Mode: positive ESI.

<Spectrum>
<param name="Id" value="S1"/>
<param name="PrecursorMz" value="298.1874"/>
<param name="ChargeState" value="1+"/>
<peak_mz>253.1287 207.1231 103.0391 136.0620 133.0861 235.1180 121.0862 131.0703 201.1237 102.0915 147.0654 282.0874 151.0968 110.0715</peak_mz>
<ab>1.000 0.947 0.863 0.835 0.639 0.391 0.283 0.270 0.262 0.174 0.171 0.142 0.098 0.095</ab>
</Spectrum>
Mass differences fit C2H7N to 253.1287, C3H9NO2 to 207.1231. By mass alone: 151.0968 C6H15O4+, 136.0620 C5H6N5+, 133.0861 C6H13O3+, 121.0862 C5H13O3+, 110.0715 C5H8N3+, 102.0915 C5H12NO+. Commonly read as 136.0620 (protonated adenine), 133.0861 (polyethylene glycol unit), though other structures fit. Formula: undetermined. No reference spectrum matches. Retention 1.1 min.

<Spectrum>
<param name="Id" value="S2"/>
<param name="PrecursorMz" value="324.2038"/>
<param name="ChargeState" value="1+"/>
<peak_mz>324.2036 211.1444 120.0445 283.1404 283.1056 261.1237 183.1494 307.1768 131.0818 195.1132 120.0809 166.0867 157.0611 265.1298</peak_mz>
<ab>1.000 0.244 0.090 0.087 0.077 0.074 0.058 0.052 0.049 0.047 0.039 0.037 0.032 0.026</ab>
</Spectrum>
Mass differences fit NH3 to 307.1768, C3H9N to 265.1298. By mass alone: 157.0611 C6H9N2O3+, 131.0818 C5H11N2O2+, 120.0809 C8H10N+. Commonly read as 120.0809 (phenylalanine immonium), though other structures fit. Formula: undetermined. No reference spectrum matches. Retention 1.5 min.

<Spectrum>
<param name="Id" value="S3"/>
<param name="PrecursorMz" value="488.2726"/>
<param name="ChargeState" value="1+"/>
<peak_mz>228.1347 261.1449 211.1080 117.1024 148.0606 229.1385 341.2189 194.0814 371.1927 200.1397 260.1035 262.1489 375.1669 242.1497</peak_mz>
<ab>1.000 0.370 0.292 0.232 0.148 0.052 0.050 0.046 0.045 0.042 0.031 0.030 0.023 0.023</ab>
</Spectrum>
Likely formula C21H37N5O8 ([M+H]+, ion C21H38N5O8+). A better scan would help confirm this. Estimated probability 0.77. Retention 1.6 min.
Annotated peaks: 371.1927 = C16H27N4O6+; 341.2189 = C16H29N4O4+; 261.1449 = C11H21N2O5+; 228.1347 = C10H18N3O3+; 211.1080 = C10H15N2O3+; 200.1397 = C9H18N3O2+; 194.0814 = C10H12NO3+; 148.0606 = C5H10NO4+; 117.1024 = C5H13N2O+

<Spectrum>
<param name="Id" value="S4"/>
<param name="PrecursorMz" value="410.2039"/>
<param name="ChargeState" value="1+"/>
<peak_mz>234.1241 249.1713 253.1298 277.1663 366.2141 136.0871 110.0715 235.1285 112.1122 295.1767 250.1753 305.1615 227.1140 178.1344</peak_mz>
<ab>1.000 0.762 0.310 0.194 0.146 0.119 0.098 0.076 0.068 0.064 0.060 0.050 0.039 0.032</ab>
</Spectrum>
Mass differences fit CO2 to 366.2141. By mass alone: 136.0871 C7H10N3+, 112.1122 C7H14N+, 110.0715 C5H8N3+. Ranked ion formulas (unconfirmed): C18H28N5O6+, score 0.36. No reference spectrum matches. Retention 1.2 min.

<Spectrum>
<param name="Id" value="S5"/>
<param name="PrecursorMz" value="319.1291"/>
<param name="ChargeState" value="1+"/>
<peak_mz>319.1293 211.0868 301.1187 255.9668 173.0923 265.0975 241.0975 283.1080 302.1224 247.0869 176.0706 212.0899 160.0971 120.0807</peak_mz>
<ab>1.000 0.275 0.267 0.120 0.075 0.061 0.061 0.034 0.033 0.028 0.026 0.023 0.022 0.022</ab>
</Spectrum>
Best ion formula, uncertain: C16H19N2O5+. Estimated probability 0.65. Retention 1.5 min.
Annotated peaks: 319.1293 = precursor; 301.1187 = C16H17N2O4+ (H2O lost); 283.1080 = C16H15N2O3+ (2 H2O lost); 265.0975 = C16H13N2O2+ (3 H2O lost); 247.0869 = C16H11N2O+ (H8O4 lost); 241.0975 = C14H13N2O2+ (C2H6O3 lost); 211.0868 = C13H11N2O+; 176.0706 = C10H10NO2+; 173.0923 = C7H13N2O3+; 160.0971 = C7H14NO3+; 120.0807 = C8H10N+

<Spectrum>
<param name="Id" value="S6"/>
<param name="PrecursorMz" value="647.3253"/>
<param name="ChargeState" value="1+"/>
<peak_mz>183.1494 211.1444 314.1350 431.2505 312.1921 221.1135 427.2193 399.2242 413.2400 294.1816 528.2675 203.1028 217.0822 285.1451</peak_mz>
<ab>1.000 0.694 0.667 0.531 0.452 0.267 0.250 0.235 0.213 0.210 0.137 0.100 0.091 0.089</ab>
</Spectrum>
Best ion formula, uncertain: C27H47N6O12+. Another ion of the same compound would help confirm this. Estimated probability 0.64. Retention 1.8 min.
Annotated peaks: 528.2675 = C23H38N5O9+; 314.1350 = C13H20N3O6+; 312.1921 = C15H26N3O4+; 294.1816 = C15H24N3O3+; 221.1135 = C8H17N2O5+; 217.0822 = C8H13N2O5+; 211.1444 = C11H19N2O2+; 203.1028 = C8H15N2O4+; 183.1494 = C10H19N2O+

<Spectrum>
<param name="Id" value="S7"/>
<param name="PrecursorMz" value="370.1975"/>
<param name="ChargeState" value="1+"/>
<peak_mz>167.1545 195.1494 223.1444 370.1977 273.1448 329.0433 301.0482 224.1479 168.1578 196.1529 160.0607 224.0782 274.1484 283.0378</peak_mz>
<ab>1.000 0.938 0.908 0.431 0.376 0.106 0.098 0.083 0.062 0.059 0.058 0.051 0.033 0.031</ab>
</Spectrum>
Likely formula C17H27N3O6 ([M+H]+, ion C17H28N3O6+). Estimated probability 0.88. Retention 1.4 min.
Annotated peaks: 370.1977 = precursor; 273.1448 = C12H21N2O5+ (C5H7NO lost); 223.1444 = C12H19N2O2+; 195.1494 = C11H19N2O+; 167.1545 = C10H19N2+; 160.0607 = C6H10NO4+

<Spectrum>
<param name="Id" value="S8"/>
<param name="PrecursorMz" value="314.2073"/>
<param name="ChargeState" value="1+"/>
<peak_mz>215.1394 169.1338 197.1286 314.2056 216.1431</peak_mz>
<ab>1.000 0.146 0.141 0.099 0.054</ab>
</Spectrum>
[M+H]+ of C15H27N3O4; probably Val-Pro-Val, CC(C)C(N)C(=O)N1CCCC1C(=O)NC(C(=O)O)C(C)C or a near isomer. Estimated probability 0.71. Retention 1.1 min.
Chance of each structure for C15H27N3O4 [M+H]+: Val-Pro-Val, CC(C)C(N)C(=O)N1CCCC1C(=O)NC(C(=O)O)C(C)C 0.71; none of these 0.29
Annotated peaks: 314.2056 = precursor; 215.1394 = C10H19N2O3+ (C5H9NO lost); 197.1286 = C10H17N2O2+; 169.1338 = C9H17N2O+

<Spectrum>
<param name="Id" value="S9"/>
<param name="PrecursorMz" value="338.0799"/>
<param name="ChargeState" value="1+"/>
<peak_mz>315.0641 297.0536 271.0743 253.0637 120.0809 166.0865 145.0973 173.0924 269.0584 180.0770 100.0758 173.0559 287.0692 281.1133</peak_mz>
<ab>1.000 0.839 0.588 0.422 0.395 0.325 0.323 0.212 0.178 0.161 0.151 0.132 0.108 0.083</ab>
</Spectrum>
By mass alone: 173.0924 C7H13N2O3+, 173.0559 C6H9N2O4+, 120.0809 C8H10N+, 100.0758 C5H10NO+. Commonly read as 120.0809 (phenylalanine immonium), though other structures fit. Formula: undetermined. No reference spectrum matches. Retention 1.6 min.

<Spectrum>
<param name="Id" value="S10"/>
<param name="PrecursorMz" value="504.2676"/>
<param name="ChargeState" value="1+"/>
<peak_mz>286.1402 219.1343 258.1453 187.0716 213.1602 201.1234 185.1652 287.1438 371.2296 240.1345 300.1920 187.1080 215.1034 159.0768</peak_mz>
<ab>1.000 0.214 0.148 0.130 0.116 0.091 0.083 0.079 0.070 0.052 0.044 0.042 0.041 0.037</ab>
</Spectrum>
Best ion formula, uncertain: C21H38N5O9+. Estimated probability 0.84. Retention 1.7 min.
Annotated peaks: 371.2296 = C17H31N4O5+; 300.1920 = C14H26N3O4+; 286.1402 = C12H20N3O5+; 258.1453 = C11H20N3O4+; 240.1345 = C11H18N3O3+; 219.1343 = C9H19N2O4+; 215.1034 = C9H15N2O4+; 213.1602 = C11H21N2O2+; 201.1234 = C9H17N2O3+; 187.1080 = C8H15N2O3+; 187.0716 = C7H11N2O4+; 185.1652 = C10H21N2O+

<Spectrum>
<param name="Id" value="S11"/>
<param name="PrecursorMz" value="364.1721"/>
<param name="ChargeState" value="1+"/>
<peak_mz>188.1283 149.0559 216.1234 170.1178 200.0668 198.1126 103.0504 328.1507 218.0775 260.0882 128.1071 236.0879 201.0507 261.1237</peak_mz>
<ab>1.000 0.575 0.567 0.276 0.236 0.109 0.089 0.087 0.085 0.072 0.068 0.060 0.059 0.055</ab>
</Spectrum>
By mass alone: 170.1178 C9H16NO2+, 128.1071 C7H14NO+, 103.0504 C3H7N2O2+. Formula: undetermined. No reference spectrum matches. Retention 1.0 min.

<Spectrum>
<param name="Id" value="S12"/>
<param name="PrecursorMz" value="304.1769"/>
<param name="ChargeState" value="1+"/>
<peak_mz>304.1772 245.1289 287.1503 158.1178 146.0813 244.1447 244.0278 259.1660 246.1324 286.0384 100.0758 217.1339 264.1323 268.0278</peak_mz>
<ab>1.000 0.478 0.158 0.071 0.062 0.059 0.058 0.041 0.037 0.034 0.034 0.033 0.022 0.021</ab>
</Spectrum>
[M+H]+ of C15H21N5O2; a weak lead is N=C(N)NCCCC1NC(=O)C(Cc2ccccc2)NC1=O or something close to it. Class: Carboxylic acids and derivatives. Estimated probability 0.65. Retention 1.2 min.
Chance of each structure for C15H21N5O2 [M+H]+: N=C(N)NCCCC1NC(=O)C(Cc2ccccc2)NC1=O 0.65; none of these 0.35
Annotated peaks: 304.1772 = precursor; 287.1503 = C15H19N4O2+ (NH3 lost); 245.1289 = C14H17N2O2+ (CH5N3 lost); 244.1447 = C14H18N3O+ (CH4N2O lost); 217.1339 = C13H17N2O+ (C2H5N3O lost); 158.1178 = C8H16NO2+; 100.0758 = C5H10NO+

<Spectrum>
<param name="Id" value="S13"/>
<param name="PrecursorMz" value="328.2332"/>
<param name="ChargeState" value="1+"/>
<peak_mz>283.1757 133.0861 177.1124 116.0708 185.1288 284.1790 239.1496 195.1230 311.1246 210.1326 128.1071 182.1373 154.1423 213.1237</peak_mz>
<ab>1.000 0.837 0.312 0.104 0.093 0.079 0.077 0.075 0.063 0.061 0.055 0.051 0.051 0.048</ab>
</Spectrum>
Likely formula C14H30O7 ([M+NH4]+, ion C14H34NO7+). Class: Organooxygen compounds. Estimated probability 0.78. Retention 1.6 min.
Chance of each structure for C14H30O7 [M+NH4]+: CCOCCOCCOCCOCCOCCOCCO 0.47; none of these 0.53
Annotated peaks: 283.1757 = C12H27O7+ (C2H7N lost); 239.1496 = C10H23O6+ (C4H11NO lost); 195.1230 = C8H19O5+; 177.1124 = C8H17O4+; 133.0861 = C6H13O3+

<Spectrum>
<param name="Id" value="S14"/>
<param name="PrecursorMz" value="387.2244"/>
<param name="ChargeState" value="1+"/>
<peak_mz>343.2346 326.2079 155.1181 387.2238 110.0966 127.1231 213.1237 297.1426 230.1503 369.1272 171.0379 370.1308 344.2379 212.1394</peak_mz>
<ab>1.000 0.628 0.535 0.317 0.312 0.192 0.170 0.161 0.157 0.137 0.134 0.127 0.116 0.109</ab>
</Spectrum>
Likely formula C17H30N4O6 ([M+H]+, ion C17H31N4O6+). A better scan would help confirm this. Estimated probability 0.86. Retention 1.0 min.
Annotated peaks: 387.2238 = precursor; 343.2346 = C16H31N4O4+ (CO2 lost); 326.2079 = C16H28N3O4+ (CH3NO2 lost); 230.1503 = C10H20N3O3+; 213.1237 = C10H17N2O3+; 212.1394 = C10H18N3O2+; 155.1181 = C8H15N2O+; 127.1231 = C7H15N2+; 110.0966 = C7H12N+

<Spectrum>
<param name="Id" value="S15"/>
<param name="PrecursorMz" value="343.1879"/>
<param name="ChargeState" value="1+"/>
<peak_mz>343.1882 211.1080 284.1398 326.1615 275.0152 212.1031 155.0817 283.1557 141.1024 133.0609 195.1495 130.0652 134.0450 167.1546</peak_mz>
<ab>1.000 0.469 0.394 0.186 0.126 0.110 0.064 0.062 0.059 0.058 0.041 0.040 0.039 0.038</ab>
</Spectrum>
Likely formula C17H22N6O2 ([M+H]+, ion C17H23N6O2+). Estimated probability 0.96. Retention 1.1 min.
Annotated peaks: 343.1882 = precursor; 326.1615 = C17H20N5O2+ (NH3 lost); 284.1398 = C16H18N3O2+ (CH5N3 lost); 283.1557 = C16H19N4O+ (CH4N2O lost); 195.1495 = C11H19N2O+; 167.1546 = C10H19N2+; 155.0817 = C7H11N2O2+; 141.1024 = C7H13N2O+; 130.0652 = C9H8N+

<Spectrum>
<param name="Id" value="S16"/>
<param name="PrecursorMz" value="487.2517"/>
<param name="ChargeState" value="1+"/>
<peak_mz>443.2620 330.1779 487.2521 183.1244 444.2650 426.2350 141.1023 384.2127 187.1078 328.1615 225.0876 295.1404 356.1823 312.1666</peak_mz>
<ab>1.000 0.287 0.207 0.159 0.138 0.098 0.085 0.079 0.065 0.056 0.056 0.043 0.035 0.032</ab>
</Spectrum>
Mass differences fit CO2 to 443.2620. By mass alone: 141.1023 C7H13N2O+. Formula: undetermined. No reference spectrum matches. Retention 1.0 min.

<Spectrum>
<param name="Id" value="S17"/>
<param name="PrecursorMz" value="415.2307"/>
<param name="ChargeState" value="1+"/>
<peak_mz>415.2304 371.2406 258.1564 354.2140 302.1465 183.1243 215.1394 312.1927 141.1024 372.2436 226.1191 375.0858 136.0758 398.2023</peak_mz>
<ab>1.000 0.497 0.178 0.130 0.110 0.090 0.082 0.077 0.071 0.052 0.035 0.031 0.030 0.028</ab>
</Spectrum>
Mass differences fit CO2 to 371.2406. Ranked ion formulas (unconfirmed): C17H31N6O6+, score 0.62. If right, neutral C17H30N6O6, [M+H]+. Assuming C17H31N6O6+: fragment formulas: 398.2023 C17H28N5O6+, 371.2406 C16H31N6O4+, 354.2140 C16H28N5O4+, 312.1927 C15H26N3O4+, 302.1465 C11H20N5O5+, 258.1564 C10H20N5O3+, 226.1191 C10H16N3O3+, 215.1394 C10H19N2O3+, 183.1243 C8H15N4O+, 141.1024 C7H13N2O+, 136.0758 C8H10NO+. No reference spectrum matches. Retention 1.3 min.

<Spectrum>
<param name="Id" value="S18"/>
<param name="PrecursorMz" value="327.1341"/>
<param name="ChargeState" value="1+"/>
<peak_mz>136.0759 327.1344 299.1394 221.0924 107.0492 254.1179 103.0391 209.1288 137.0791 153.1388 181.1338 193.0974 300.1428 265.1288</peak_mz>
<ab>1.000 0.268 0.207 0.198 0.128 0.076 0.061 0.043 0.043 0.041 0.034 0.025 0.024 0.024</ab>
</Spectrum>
[M+H]+ of C18H18N2O4; a weak lead is O=C1NC(Cc2ccc(O)cc2)C(=O)NC1Cc1ccc(O)cc1 or something close to it. Estimated probability 0.68. Retention 1.8 min.
Chance of each structure for C18H18N2O4 [M+H]+: O=C1NC(Cc2ccc(O)cc2)C(=O)NC1Cc1ccc(O)cc1 0.68; none of these 0.32
Annotated peaks: 327.1344 = precursor; 299.1394 = C17H19N2O3+ (CO lost); 254.1179 = C16H16NO2+ (C2H3NO2 lost); 221.0924 = C11H13N2O3+; 136.0759 = C8H10NO+; 107.0492 = C7H7O+; 103.0391 = C4H7O3+

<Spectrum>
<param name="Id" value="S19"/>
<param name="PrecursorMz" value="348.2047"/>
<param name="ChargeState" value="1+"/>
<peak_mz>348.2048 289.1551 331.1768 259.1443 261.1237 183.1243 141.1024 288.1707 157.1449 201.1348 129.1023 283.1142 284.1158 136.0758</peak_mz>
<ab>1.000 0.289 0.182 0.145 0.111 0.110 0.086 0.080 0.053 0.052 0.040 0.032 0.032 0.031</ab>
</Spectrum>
By mass alone: 157.1449 C7H17N4+, 141.1024 C7H13N2O+, 136.0758 C8H10NO+, 129.1023 C6H13N2O+. Formula: undetermined. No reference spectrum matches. Retention 1.5 min.

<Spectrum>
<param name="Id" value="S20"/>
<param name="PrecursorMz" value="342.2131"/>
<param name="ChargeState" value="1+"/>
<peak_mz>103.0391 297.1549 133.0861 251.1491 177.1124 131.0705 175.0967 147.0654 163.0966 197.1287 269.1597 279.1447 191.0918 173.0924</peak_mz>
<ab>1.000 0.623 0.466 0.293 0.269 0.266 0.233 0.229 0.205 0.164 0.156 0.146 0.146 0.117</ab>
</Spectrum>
Best ion formula, uncertain: C15H28N5O4+. A better scan would help confirm this. Estimated probability 0.87. Retention 1.7 min.
Annotated peaks: 297.1549 = C13H21N4O4+ (C2H7N lost); 279.1447 = C13H19N4O3+ (C2H9NO lost); 197.1287 = C10H17N2O2+; 175.0967 = C8H15O4+; 173.0924 = C7H13N2O3+; 163.0966 = C7H15O4+; 147.0654 = C6H11O4+; 131.0705 = C6H11O3+; 103.0391 = C4H7O3+

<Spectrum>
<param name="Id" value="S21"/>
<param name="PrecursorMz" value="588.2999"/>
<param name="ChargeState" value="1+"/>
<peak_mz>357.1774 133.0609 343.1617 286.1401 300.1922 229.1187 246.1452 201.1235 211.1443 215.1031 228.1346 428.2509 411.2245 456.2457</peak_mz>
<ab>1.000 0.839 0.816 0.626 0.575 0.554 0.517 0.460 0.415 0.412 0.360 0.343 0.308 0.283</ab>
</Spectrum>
Formula: undetermined. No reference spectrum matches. Retention 1.8 min.

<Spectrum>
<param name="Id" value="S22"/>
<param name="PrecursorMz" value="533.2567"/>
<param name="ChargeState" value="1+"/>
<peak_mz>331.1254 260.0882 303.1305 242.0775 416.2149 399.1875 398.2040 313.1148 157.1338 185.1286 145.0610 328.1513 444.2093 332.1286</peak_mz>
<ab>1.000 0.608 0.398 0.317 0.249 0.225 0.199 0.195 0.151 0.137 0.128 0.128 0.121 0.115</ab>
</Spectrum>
By mass alone: 157.1338 C8H17N2O+, 145.0610 C5H9N2O3+. Formula: undetermined. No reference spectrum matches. Retention 0.8 min.

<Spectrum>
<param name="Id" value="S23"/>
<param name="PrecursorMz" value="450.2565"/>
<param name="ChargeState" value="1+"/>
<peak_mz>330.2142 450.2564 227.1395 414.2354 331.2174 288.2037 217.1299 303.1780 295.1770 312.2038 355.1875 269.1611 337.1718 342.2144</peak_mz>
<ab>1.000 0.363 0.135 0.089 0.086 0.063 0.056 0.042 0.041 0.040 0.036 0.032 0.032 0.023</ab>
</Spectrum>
Formula: undetermined. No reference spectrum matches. Retention 0.7 min.

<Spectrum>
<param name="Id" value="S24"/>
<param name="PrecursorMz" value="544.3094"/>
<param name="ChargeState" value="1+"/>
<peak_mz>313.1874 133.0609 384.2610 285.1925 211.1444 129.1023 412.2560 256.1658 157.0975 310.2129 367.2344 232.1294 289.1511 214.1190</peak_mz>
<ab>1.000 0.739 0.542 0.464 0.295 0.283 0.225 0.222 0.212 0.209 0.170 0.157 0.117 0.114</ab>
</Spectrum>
By mass alone: 157.0975 C7H13N2O2+, 129.1023 C6H13N2O+. Formula: undetermined. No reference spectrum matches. Retention 1.7 min.

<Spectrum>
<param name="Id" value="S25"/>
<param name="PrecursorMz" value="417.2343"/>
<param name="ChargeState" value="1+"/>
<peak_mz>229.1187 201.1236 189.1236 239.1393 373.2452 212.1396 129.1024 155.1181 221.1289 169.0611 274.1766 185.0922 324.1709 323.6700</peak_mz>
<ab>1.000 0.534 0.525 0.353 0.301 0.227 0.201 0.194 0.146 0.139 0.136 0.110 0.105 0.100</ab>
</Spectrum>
Best ion formula, uncertain: C18H33N4O7+. Estimated probability 0.74. Retention 0.9 min.
Annotated peaks: 373.2452 = C17H33N4O5+ (CO2 lost); 274.1766 = C12H24N3O4+; 239.1393 = C12H19N2O3+; 229.1187 = C10H17N2O4+; 221.1289 = C12H17N2O2+; 212.1396 = C10H18N3O2+; 201.1236 = C9H17N2O3+; 189.1236 = C8H17N2O3+; 185.0922 = C8H13N2O3+; 169.0611 = C7H9N2O3+; 155.1181 = C8H15N2O+; 129.1024 = C6H13N2O+

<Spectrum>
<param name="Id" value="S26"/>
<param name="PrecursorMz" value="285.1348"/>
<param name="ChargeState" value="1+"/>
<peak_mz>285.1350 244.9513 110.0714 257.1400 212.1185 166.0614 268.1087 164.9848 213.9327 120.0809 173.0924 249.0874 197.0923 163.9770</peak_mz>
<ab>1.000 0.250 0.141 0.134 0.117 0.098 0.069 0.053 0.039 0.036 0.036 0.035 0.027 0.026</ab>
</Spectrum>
Best ion formula, uncertain: C15H17N4O2+. A better scan would help confirm this. Estimated probability 0.69. Retention 0.8 min.
Chance of each structure for C15H16N4O2 [M+H]+: CYCLO(-HIS-PHE), O=C1NC(Cc2cnc[nH]2)C(=O)NC1Cc1ccccc1 0.22; none of these 0.78
Annotated peaks: 285.1350 = precursor; 268.1087 = C15H14N3O2+ (NH3 lost); 257.1400 = C14H17N4O+ (CO lost); 212.1185 = C13H14N3+ (C2H3NO2 lost); 166.0614 = C7H8N3O2+; 120.0809 = C8H10N+; 110.0714 = C5H8N3+

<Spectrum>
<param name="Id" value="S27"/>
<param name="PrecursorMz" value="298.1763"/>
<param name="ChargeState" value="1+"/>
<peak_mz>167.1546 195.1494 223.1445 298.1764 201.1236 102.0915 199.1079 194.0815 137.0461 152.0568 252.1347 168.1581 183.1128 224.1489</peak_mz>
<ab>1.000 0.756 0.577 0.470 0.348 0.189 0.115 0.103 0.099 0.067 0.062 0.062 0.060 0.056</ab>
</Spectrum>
Best ion formula, uncertain: C14H24N3O4+. Estimated probability 0.52. Retention 0.9 min.
Annotated peaks: 298.1764 = precursor; 252.1347 = C12H18N3O3+ (C2H6O lost); 223.1445 = C12H19N2O2+ (C2H5NO2 lost); 201.1236 = C9H17N2O3+ (C5H7NO lost); 199.1079 = C9H15N2O3+ (C5H9NO lost); 195.1494 = C11H19N2O+; 194.0815 = C10H12NO3+; 183.1128 = C9H15N2O2+; 167.1546 = C10H19N2+; 102.0915 = C5H12NO+

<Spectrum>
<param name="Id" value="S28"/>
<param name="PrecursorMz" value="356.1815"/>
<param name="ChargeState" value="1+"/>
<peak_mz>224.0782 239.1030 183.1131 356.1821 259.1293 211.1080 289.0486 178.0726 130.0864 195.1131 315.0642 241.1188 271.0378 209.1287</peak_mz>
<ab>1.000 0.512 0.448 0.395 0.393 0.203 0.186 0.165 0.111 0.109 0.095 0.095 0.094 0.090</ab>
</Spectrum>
Likely formula C16H25N3O6 ([M+H]+, ion C16H26N3O6+). Estimated probability 0.98. Retention 0.7 min.
Annotated peaks: 356.1821 = precursor; 259.1293 = C11H19N2O5+ (C5H7NO lost); 241.1188 = C11H17N2O4+; 239.1030 = C11H15N2O4+; 211.1080 = C10H15N2O3+; 209.1287 = C11H17N2O2+; 195.1131 = C10H15N2O2+; 183.1131 = C9H15N2O2+; 130.0864 = C6H12NO2+

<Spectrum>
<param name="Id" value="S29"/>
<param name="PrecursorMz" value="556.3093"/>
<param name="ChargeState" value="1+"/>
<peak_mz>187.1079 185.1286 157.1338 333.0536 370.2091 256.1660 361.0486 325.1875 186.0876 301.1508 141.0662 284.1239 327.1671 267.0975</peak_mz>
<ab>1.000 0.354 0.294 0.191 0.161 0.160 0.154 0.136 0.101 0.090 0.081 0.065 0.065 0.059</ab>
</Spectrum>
By mass alone: 157.1338 C8H17N2O+, 141.0662 C6H9N2O2+. Formula: undetermined. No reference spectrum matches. Retention 1.5 min.

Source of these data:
Source: Lysobacter sp. YR284
Acquired on: Q Exactive
Material: culture supernatant
Extract: methanol-water (1:1)
Medium: R2A
Strain: Lysobacter sp. YR284
Method: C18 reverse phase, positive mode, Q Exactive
Title: Populus trees 153 microbial isolates
